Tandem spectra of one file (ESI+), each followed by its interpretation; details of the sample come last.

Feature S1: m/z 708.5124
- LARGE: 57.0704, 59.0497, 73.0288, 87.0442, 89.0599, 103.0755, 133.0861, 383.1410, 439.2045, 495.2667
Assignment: Low-mass fragments fit 133.0861 C6H13O3+, 103.0755 C5H11O2+, 89.0599 C4H9O2+, 87.0442 C4H7O2+, 73.0288 C3H5O2+, 59.0497 C3H7O+, 57.0704 C4H9+. RT 7.3 min.

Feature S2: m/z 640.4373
- LARGE: 81.0702 [C6H9+], 95.0857 [C7H11+], 105.0701 [C8H9+], 107.0855 [C8H11+], 109.1015 [C8H13+], 119.0858 [C9H11+], 133.1014 [C10H13+], 135.1170 [C10H15+], 145.1014 [C11H13+], 173.1327 [C13H17+]
Assignment: Best ion formula, uncertain: C42H58NO4+. A better scan would help confirm this. (p = 0.70). RT 7.3 min.

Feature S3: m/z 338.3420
- LARGE: 256.2639 [C16H34NO+ (loss of C6H10)], 338.3423 [C22H44NO+ precursor]
- SMALL: 55.0548, 57.0704 [C4H9+], 60.0450 [C2H6NO+], 71.0860 [C5H11+], 83.0858 [C6H11+], 88.0758 [C4H10NO+], 102.0915 [C5H12NO+], 257.2675
Assignment: Likely N-cyclohexylhexadecanamide, CCCCCCCCCCCCCCCC(=O)NC1CCCCC1 or a close isomer (C22H43NO, [M+H]+). (p = 0.72). RT 7.3 min.
Chance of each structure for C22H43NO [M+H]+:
- N-cyclohexylhexadecanamide, CCCCCCCCCCCCCCCC(=O)NC1CCCCC1 (0.72)
- other (0.28)

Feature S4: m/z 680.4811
- LARGE: 57.0704 [C4H9+ (piece *C(C)(C)C)], 327.0785 [C18H16O4P+], 383.1411 [C22H24O4P+], 439.2036 [C26H32O4P+], 440.2070, 495.2665 [C30H40O4P+], 496.2696, 551.3287 [C34H48O4P+], 607.3917 [C38H56O4P+ (loss of C4H11N)]
- SMALL: 384.1443
Assignment: [M+NH4]+ of C42H63O4P, probably Tris(2,4-di-tert-butylphenyl)phosphate, CC(C)(C)c1ccc(OP(=O)(Oc2ccc(C(C)(C)C)cc2C(C)(C)C)Oc2ccc(C(C)(C)C)cc2C(C)(C)C)c(C(C)(C)C)c1. (p = 0.71). RT 7.4 min.
Chance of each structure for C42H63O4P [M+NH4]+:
- Tris(2,4-di-tert-butylphenyl)phosphate, CC(C)(C)c1ccc(OP(=O)(Oc2ccc(C(C)(C)C)cc2C(C)(C)C)Oc2ccc(C(C)(C)C)cc2C(C)(C)C)c(C(C)(C)C)c1 (0.71)
- other (0.29)

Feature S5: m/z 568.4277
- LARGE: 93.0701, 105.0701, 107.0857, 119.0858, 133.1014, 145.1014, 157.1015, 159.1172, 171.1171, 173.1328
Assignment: Low-mass fragments fit 173.1328 C13H17+, 171.1171 C13H15+, 159.1172 C12H15+, 157.1015 C12H13+, 145.1014 C11H13+, 133.1014 C10H13+, 119.0858 C9H11+, 107.0857 C8H11+, 105.0701 C8H9+, 93.0701 C7H9+. RT 7.5 min.

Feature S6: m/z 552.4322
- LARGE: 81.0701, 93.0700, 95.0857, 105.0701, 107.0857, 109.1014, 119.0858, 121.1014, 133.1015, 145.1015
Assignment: Low-mass fragments fit 145.1015 C11H13+, 133.1015 C10H13+, 121.1014 C9H13+, 119.0858 C9H11+, 109.1014 C8H13+, 107.0857 C8H11+, 105.0701 C8H9+, 95.0857 C7H11+, 93.0700 C7H9+, 81.0701 C6H9+. Candidate ion formulas, none certain: C38H54N3+ 0.29. RT 7.5 min.

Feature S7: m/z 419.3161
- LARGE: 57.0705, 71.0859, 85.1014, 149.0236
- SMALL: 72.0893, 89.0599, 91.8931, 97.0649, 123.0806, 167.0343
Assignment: Candidate ion formulas, none certain: C26H43O4+ 0.82. If C26H43O4+: peaks explained: 167.0343 C8H7O4+, 149.0236 C8H5O3+, 123.0806 C8H11O+, 97.0649 C6H9O+, 85.1014 C6H13+, 71.0859 C5H11+, 57.0705 C4H9+. RT 7.6 min.

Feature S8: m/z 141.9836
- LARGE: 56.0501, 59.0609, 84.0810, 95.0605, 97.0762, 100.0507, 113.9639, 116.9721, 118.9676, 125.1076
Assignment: Unknown. RT 7.6 min.

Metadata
Organism or sample type: Mus musculus
Mass spectrometer: Q Exactive
Material: feces
Method: C18 positive mode DDA Q Exactive
Dataset: Maternal Infant Mouse Antibiotics
